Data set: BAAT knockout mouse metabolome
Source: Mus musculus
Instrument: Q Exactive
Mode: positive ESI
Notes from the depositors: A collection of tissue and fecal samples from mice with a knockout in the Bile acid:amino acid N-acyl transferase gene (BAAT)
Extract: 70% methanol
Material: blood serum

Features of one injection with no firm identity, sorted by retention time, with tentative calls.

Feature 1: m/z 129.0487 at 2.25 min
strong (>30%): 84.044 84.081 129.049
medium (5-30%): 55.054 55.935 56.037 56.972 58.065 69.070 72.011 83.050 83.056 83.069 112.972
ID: Ion formula probably C4H6N3O2+. The selected precursor is its M+1 isotope peak.

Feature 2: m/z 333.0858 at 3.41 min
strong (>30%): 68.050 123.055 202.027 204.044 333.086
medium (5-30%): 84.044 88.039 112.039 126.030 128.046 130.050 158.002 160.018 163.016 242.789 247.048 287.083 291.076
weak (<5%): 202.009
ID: Mass differences fit C2H2O to 291.076, C5H7NO3 to 204.044. Small ions: 123.055 C6H7N2O+, 112.039 C5H6NO2+, 88.039 C3H6NO2+, 84.044 C4H6NO+, 68.050 C4H6N+. No formula scored well. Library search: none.

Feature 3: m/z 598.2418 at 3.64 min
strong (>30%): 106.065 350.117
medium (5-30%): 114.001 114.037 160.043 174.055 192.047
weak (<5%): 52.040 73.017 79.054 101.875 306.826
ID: Small ions: 106.065 C7H8N+. Tentative formulas, best first: C27H40N3O10S+ (83% of fragment height). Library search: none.

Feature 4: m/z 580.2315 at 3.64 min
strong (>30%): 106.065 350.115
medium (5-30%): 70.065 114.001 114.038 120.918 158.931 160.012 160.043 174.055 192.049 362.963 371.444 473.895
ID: Small ions: 106.065 C7H8N+, 70.065 C4H8N+. No formula scored well. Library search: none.

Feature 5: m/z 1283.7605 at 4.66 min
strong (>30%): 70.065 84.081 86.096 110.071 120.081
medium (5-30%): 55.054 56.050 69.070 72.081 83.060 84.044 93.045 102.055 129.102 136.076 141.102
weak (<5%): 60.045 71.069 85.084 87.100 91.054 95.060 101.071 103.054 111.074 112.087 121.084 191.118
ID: Small ions: 141.102 C7H13N2O+, 136.076 C8H10NO+, 129.102 C6H13N2O+, 120.081 C8H10N+, 110.071 C5H8N3+, 102.055 C4H8NO2+, 93.045 C5H5N2+, 86.096 C5H12N+, 84.081 C5H10N+, 84.044 C4H6NO+, 83.060 C4H7N2+, 72.081 C4H10N+, 70.065 C4H8N+, 69.070 C5H9+, 56.050 C3H6N+, 55.054 C4H7+. Often a marker: 136.076 (tyrosine immonium), 120.081 (phenylalanine immonium), 110.071 (histidine immonium); isomers are possible. No formula scored well. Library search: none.

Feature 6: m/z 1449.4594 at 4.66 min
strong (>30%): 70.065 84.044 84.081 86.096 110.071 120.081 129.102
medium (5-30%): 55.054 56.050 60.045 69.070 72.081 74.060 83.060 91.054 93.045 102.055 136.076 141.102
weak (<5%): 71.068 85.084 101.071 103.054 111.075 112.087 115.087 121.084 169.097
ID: Small ions: 141.102 C7H13N2O+, 136.076 C8H10NO+, 129.102 C6H13N2O+, 120.081 C8H10N+, 110.071 C5H8N3+, 102.055 C4H8NO2+, 93.045 C5H5N2+, 91.054 C7H7+, 86.096 C5H12N+, 84.081 C5H10N+, 84.044 C4H6NO+, 83.060 C4H7N2+, 74.060 C3H8NO+, 72.081 C4H10N+, 70.065 C4H8N+, 69.070 C5H9+, 60.045 C2H6NO+, 56.050 C3H6N+, 55.054 C4H7+. Often a marker: 136.076 (tyrosine immonium), 120.081 (phenylalanine immonium), 110.071 (histidine immonium); isomers are possible. No formula scored well. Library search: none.

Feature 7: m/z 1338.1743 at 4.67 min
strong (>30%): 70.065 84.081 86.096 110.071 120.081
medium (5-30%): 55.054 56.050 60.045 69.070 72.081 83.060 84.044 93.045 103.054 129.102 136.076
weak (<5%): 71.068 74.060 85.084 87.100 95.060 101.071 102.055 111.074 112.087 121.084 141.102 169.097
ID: Small ions: 136.076 C8H10NO+, 129.102 C6H13N2O+, 120.081 C8H10N+, 110.071 C5H8N3+, 103.054 C8H7+, 93.045 C5H5N2+, 86.096 C5H12N+, 84.081 C5H10N+, 84.044 C4H6NO+, 83.060 C4H7N2+, 72.081 C4H10N+, 70.065 C4H8N+, 69.070 C5H9+, 60.045 C2H6NO+, 56.050 C3H6N+, 55.054 C4H7+. Often a marker: 120.081 (phenylalanine immonium), 110.071 (histidine immonium), 86.096 (leucine or isoleucine immonium); isomers are possible. No formula scored well. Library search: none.

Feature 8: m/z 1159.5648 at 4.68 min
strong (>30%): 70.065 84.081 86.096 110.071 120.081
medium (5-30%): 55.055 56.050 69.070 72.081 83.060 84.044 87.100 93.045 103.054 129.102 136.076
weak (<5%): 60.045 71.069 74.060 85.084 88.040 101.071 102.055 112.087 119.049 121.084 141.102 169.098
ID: Small ions: 136.076 C8H10NO+, 129.102 C6H13N2O+, 120.081 C8H10N+, 110.071 C5H8N3+, 103.054 C8H7+, 93.045 C5H5N2+, 86.096 C5H12N+, 84.081 C5H10N+, 84.044 C4H6NO+, 83.060 C4H7N2+, 72.081 C4H10N+, 70.065 C4H8N+, 69.070 C5H9+, 56.050 C3H6N+, 55.055 C4H7+. Often a marker: 136.076 (tyrosine immonium), 120.081 (phenylalanine immonium), 110.071 (histidine immonium); isomers are possible. No formula scored well. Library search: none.

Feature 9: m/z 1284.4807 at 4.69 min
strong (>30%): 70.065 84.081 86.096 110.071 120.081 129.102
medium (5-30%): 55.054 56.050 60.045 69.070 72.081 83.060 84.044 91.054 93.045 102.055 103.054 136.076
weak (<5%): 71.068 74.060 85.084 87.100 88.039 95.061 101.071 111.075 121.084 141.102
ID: Small ions: 136.076 C8H10NO+, 129.102 C6H13N2O+, 120.081 C8H10N+, 110.071 C5H8N3+, 103.054 C8H7+, 102.055 C4H8NO2+, 93.045 C5H5N2+, 91.054 C7H7+, 86.096 C5H12N+, 84.081 C5H10N+, 84.044 C4H6NO+, 83.060 C4H7N2+, 72.081 C4H10N+, 70.065 C4H8N+, 69.070 C5H9+, 60.045 C2H6NO+, 56.050 C3H6N+, 55.054 C4H7+. Often a marker: 136.076 (tyrosine immonium), 120.081 (phenylalanine immonium), 110.071 (histidine immonium); isomers are possible. No formula scored well. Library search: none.

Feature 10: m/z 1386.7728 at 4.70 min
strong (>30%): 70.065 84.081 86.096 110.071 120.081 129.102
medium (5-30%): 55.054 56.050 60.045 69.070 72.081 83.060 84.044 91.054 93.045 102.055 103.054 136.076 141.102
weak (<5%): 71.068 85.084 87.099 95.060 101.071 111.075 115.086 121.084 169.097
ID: Small ions: 141.102 C7H13N2O+, 136.076 C8H10NO+, 129.102 C6H13N2O+, 120.081 C8H10N+, 110.071 C5H8N3+, 103.054 C8H7+, 102.055 C4H8NO2+, 93.045 C5H5N2+, 91.054 C7H7+, 86.096 C5H12N+, 84.081 C5H10N+, 84.044 C4H6NO+, 83.060 C4H7N2+, 72.081 C4H10N+, 70.065 C4H8N+, 69.070 C5H9+, 60.045 C2H6NO+, 56.050 C3H6N+, 55.054 C4H7+. Often a marker: 120.081 (phenylalanine immonium), 110.071 (histidine immonium), 86.096 (leucine or isoleucine immonium); isomers are possible. No formula scored well. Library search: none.

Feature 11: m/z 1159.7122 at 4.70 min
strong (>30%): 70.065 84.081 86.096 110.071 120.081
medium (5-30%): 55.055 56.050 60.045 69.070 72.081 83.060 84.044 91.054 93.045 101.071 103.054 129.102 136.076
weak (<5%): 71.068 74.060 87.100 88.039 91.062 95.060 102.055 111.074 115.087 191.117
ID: Small ions: 136.076 C8H10NO+, 129.102 C6H13N2O+, 120.081 C8H10N+, 110.071 C5H8N3+, 103.054 C8H7+, 101.071 C4H9N2O+, 93.045 C5H5N2+, 91.054 C7H7+, 86.096 C5H12N+, 84.081 C5H10N+, 84.044 C4H6NO+, 83.060 C4H7N2+, 72.081 C4H10N+, 70.065 C4H8N+, 69.070 C5H9+, 60.045 C2H6NO+, 56.050 C3H6N+, 55.055 C4H7+. Often a marker: 136.076 (tyrosine immonium), 120.081 (phenylalanine immonium), 110.071 (histidine immonium); isomers are possible. No formula scored well. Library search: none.

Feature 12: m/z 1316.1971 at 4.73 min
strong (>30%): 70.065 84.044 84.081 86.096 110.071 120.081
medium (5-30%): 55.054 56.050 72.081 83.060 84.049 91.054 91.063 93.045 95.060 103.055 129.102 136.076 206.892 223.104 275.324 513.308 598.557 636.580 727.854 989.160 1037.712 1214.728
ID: Small ions: 136.076 C8H10NO+, 129.102 C6H13N2O+, 120.081 C8H10N+, 110.071 C5H8N3+, 103.055 C8H7+, 95.060 C5H7N2+, 93.045 C5H5N2+, 91.054 C7H7+, 86.096 C5H12N+, 84.081 C5H10N+, 84.044 C4H6NO+, 83.060 C4H7N2+, 72.081 C4H10N+, 70.065 C4H8N+, 56.050 C3H6N+, 55.054 C4H7+. Often a marker: 136.076 (tyrosine immonium), 120.081 (phenylalanine immonium), 110.071 (histidine immonium); isomers are possible. No formula scored well. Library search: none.

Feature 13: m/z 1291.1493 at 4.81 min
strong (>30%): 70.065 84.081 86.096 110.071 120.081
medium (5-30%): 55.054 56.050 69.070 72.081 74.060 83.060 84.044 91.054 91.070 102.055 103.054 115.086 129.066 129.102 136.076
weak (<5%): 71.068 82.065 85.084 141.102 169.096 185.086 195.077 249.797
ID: Small ions: 136.076 C8H10NO+, 129.102 C6H13N2O+, 129.066 C5H9N2O2+, 120.081 C8H10N+, 115.086 C5H11N2O+, 110.071 C5H8N3+, 103.054 C8H7+, 102.055 C4H8NO2+, 91.054 C7H7+, 86.096 C5H12N+, 84.081 C5H10N+, 84.044 C4H6NO+, 83.060 C4H7N2+, 74.060 C3H8NO+, 72.081 C4H10N+, 70.065 C4H8N+, 69.070 C5H9+, 56.050 C3H6N+, 55.054 C4H7+. Often a marker: 120.081 (phenylalanine immonium), 110.071 (histidine immonium), 86.096 (leucine or isoleucine immonium); isomers are possible. No formula scored well. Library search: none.

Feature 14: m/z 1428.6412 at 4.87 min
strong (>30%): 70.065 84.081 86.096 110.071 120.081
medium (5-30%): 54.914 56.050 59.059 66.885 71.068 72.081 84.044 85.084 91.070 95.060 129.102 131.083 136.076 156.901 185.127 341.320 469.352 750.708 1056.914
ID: Small ions: 136.076 C8H10NO+, 129.102 C6H13N2O+, 120.081 C8H10N+, 110.071 C5H8N3+, 95.060 C5H7N2+, 86.096 C5H12N+, 84.081 C5H10N+, 84.044 C4H6NO+, 72.081 C4H10N+, 70.065 C4H8N+, 56.050 C3H6N+. Often a marker: 120.081 (phenylalanine immonium), 110.071 (histidine immonium), 86.096 (leucine or isoleucine immonium); isomers are possible. No formula scored well. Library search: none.

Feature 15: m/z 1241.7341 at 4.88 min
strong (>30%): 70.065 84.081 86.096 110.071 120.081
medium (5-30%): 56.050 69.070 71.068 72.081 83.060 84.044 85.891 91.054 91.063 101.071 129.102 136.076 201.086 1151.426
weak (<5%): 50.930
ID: Small ions: 136.076 C8H10NO+, 129.102 C6H13N2O+, 120.081 C8H10N+, 110.071 C5H8N3+, 101.071 C4H9N2O+, 91.054 C7H7+, 86.096 C5H12N+, 84.081 C5H10N+, 84.044 C4H6NO+, 83.060 C4H7N2+, 72.081 C4H10N+, 70.065 C4H8N+, 69.070 C5H9+, 56.050 C3H6N+. Often a marker: 120.081 (phenylalanine immonium), 110.071 (histidine immonium), 86.096 (leucine or isoleucine immonium); isomers are possible. No formula scored well. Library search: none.
